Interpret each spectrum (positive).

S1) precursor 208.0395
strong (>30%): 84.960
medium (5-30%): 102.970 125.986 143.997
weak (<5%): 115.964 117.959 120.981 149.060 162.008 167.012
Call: Probably not a sample metabolite as such: calcium adduct ion, CaC7H10N3O2+. RT 6.4 min.

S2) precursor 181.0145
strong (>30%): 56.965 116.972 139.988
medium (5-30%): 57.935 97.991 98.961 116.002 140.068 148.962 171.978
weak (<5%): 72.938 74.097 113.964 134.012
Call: Likely inorganic or metal-containing ion. RT 6.5 min.

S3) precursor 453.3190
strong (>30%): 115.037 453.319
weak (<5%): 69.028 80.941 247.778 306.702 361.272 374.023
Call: C24H46NaO6+; most likely C24H46O6 as [M+Na]+. No structure assigned. RT 6.5 min.
Chance of each structure for C24H46O6 [M+Na]+: Sorbitan stearate, CCCCCCCCCCCCCCCCCC(=O)OCC(O)C1OCC(O)C1O, p=0.47; something else, p=0.53
Annotated peaks: 115.037: C3H8NaO3+; 361.272: C21H38NaO3+ (C3H8O3 lost); 453.319: precursor

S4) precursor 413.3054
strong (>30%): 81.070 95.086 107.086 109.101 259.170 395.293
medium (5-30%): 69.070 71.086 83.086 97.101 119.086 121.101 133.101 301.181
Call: Low-mass fragments fit 133.101 C10H13+, 121.101 C9H13+, 119.086 C9H11+, 109.101 C8H13+, 107.086 C8H11+, 97.101 C7H13+, 95.086 C7H11+, 83.086 C6H11+, 81.070 C6H9+, 71.086 C5H11+, 69.070 C5H9+. RT 6.6 min.

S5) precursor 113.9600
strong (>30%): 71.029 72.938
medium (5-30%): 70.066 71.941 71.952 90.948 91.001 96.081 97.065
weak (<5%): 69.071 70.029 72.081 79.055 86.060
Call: Unassigned. RT 6.6 min.

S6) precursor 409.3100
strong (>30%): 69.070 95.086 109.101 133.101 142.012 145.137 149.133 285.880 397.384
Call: Best ion formula, uncertain: C28H41O2+. RT 6.6 min.
Annotated peaks: 69.070: C5H9+; 95.086: C7H11+; 109.101: C8H13+; 133.101: C10H13+; 149.133: C11H17+

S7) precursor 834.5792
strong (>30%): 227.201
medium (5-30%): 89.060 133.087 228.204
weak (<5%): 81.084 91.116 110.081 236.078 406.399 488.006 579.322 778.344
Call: [M+NH4]+ of C40H80O16; probably CCCCCCCCCCCC(=O)OCCOCCOCCOCCOCCOCCOCCOCCOCCOCCOCCOCCOCCOCCO or a near isomer. Likely class: Fatty Acyls. RT 6.6 min.
Chance of each structure for C40H80O16 [M+NH4]+: CCCCCCCCCCCC(=O)OCCOCCOCCOCCOCCOCCOCCOCCOCCOCCOCCOCCOCCOCCO, p=0.74; something else, p=0.26
Annotated peaks: 89.060: C4H9O2+; 133.087: C6H13O3+; 227.201: C14H27O2+

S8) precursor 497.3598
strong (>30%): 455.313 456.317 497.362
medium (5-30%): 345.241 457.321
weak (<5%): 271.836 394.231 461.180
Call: Best ion formula, uncertain: C30H50NaO4+. A better scan would help confirm this. RT 6.7 min.
Chance of each structure for C30H50O4 [M+Na]+: Bryodulcosigenin, CC(CCC(O)C(C)(C)O)C1CCC2(C)C3CC=C4C(CCC(O)C4(C)C)C3(C)C(=O)CC12C, p=0.26; something else, p=0.74
Annotated peaks: 345.241: C20H34NaO3+ (C10H16O lost); 455.313: C27H44NaO4+ (C3H6 lost); 497.362: precursor

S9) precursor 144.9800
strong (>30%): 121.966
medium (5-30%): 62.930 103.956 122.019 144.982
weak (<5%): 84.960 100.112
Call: Likely inorganic or metal-containing ion. RT 6.7 min.

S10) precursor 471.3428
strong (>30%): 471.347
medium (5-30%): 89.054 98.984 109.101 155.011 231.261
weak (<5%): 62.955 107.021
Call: Best ion formula, uncertain: C28H48NaO4+. A better scan would help confirm this. RT 6.7 min.
Annotated peaks: 109.101: C8H13+; 471.347: precursor

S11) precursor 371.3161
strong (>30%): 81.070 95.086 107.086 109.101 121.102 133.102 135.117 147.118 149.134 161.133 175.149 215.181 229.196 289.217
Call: C22H43O4+; most likely C22H42O4 as [M+H]+. No structure assigned. RT 6.7 min.
Chance of each structure for C22H42O4 [M+H]+: Docosanedioate, O=C(O)CCCCCCCCCCCCCCCCCCCCC(=O)O, p=0.19; something else, p=0.81
Annotated peaks: 81.070: C6H9+; 95.086: C7H11+; 107.086: C8H11+; 109.101: C8H13+; 121.102: C9H13+; 133.102: C10H13+; 135.117: C10H15+; 147.118: C11H15+; 149.134: C11H17+; 161.133: C12H17+; 175.149: C13H19+ (C9H24O4 lost)

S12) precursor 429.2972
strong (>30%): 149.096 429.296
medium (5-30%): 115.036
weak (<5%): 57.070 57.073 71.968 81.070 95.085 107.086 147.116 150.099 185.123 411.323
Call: Low-mass fragments fit 149.096 C10H13O+, 95.085 C7H11+. Tentative formulas, best first: C25H42NaO4+ 0.35. RT 6.7 min.

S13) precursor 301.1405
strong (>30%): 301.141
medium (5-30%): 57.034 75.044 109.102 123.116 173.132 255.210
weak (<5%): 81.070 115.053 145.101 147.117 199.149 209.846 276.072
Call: Best ion formula, uncertain: C16H22NaO4+. A better scan would help confirm this. RT 6.7 min.
Annotated peaks: 57.034: C3H5O+; 75.044: C3H7O2+; 81.070: C6H9+; 109.102: C8H13+ (C8H9NaO4 lost); 123.116: C9H15+ (C7H7NaO4 lost); 145.101: C11H13+ (C5H9NaO4 lost); 147.117: C11H15+ (C5H7NaO4 lost); 173.132: C13H17+ (C3H5NaO4 lost); 199.149: C15H19+ (CH3NaO4 lost); 301.141: precursor

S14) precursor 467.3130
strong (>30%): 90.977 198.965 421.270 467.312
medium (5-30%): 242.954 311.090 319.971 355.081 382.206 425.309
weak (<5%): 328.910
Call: Best ion formula, uncertain: C28H44NaO4+. A better scan would help confirm this. RT 6.7 min.

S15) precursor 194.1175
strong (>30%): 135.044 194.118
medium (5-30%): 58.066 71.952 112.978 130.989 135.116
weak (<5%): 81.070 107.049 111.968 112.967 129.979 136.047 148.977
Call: C11H16NO2+; most likely C11H16NO2 as [M]+. No structure assigned. RT 6.8 min.
Chance of each structure for C11H16NO2 [M]+: (4-carboxyphenyl)methyl-trimethylazanium, C[N+](C)(C)Cc1ccc(C(=O)O)cc1, p=0.48; (3-carboxyphenyl)methyl-trimethylazanium, C[N+](C)(C)Cc1cccc(C(=O)O)c1, p=0.03; something else, p=0.49
Annotated peaks: 58.066: C3H8N+ (C8H8O2 lost); 107.049: C7H7O+ (C4H9NO lost); 135.044: C8H7O2+ (C3H9N lost); 135.116: C10H15+ (CHNO2 lost); 194.118: precursor

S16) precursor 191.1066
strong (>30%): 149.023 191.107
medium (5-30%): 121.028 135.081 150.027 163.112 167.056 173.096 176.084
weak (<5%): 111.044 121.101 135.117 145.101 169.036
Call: The ion is C12H15O2+. A better scan would help confirm this. Some main peaks are unassigned, so the spectrum may be mixed. RT 6.8 min.

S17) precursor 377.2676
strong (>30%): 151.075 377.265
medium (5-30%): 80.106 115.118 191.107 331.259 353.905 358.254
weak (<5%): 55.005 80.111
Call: Tentative formulas, best first: C23H37O4+ 0.36. RT 6.8 min.

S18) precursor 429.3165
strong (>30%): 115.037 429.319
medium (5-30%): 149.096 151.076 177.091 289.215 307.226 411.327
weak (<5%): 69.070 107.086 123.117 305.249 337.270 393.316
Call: Best ion formula, uncertain: C22H46NaO6+. A better scan would help confirm this. RT 6.8 min.
Annotated peaks: 69.070: C5H9+; 107.086: C8H11+; 115.037: C3H8NaO3+; 123.117: C9H15+; 149.096: C10H13O+; 151.076: C9H11O2+; 305.249: C20H33O2+ (C2H13NaO4 lost); 429.319: precursor

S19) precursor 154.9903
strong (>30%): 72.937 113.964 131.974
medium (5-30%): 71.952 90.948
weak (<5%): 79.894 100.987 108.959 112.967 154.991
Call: Likely inorganic or metal-containing ion. RT 6.9 min.

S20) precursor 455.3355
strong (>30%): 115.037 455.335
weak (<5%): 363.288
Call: C24H48NaO6+; most likely C24H48O6 as [M+Na]+. No structure assigned. Likely class: Fatty Acyls. RT 7.0 min.
Annotated peaks: 115.037: C3H8NaO3+; 363.288: C21H40NaO3+ (C3H8O3 lost); 455.335: precursor

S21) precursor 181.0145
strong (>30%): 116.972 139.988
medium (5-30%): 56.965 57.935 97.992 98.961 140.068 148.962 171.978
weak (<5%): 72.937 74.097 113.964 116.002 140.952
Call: Likely inorganic or metal-containing ion. RT 7.1 min.

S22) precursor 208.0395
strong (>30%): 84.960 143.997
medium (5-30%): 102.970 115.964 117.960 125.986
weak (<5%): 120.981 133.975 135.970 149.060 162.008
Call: Probably not a sample metabolite as such: calcium adduct ion, CaC7H10N3O2+. RT 7.1 min.

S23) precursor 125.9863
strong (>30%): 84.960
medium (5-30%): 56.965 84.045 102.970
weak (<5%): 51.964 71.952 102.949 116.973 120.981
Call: Probably not a sample metabolite as such: calcium adduct ion, CaC3H4NO2+. RT 7.1 min.

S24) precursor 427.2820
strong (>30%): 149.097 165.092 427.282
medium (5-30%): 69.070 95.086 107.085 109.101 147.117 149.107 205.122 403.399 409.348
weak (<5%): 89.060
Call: Low-mass fragments fit 165.092 C10H13O2+, 147.117 C11H15+, 109.101 C8H13+, 107.085 C8H11+, 95.086 C7H11+, 89.060 C4H9O2+, 69.070 C5H9+. RT 7.1 min.

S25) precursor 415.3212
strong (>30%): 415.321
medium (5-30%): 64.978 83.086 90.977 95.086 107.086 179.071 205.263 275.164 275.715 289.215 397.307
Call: The ion is C27H43O3+. RT 7.1 min.

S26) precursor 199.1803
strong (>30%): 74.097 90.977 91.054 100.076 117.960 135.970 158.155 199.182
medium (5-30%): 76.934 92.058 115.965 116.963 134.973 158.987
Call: Best ion formula, uncertain: C11H23N2O+. Some main peaks are unassigned, so the spectrum may be mixed. RT 7.1 min.

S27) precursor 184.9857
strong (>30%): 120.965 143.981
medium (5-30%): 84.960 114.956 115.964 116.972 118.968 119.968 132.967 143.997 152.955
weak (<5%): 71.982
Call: Likely inorganic or metal-containing ion. RT 7.1 min.

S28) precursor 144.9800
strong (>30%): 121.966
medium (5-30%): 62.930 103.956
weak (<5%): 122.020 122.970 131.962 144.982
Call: Likely inorganic or metal-containing ion. A better scan would help confirm this. RT 7.2 min.

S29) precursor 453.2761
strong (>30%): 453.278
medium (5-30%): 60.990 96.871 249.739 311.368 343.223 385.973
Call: Best ion formula, uncertain: C27H42KO3+. This ion alone may not settle the call. RT 7.2 min.

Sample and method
Source: Rattus norvegicus
Instrument: Q Exactive
Preparation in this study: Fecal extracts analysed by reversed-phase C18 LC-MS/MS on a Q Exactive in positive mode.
Setting: normal light-dark cycle
Treatment: control diet
Material: feces
Project: ONR Primary - Rat - fecal
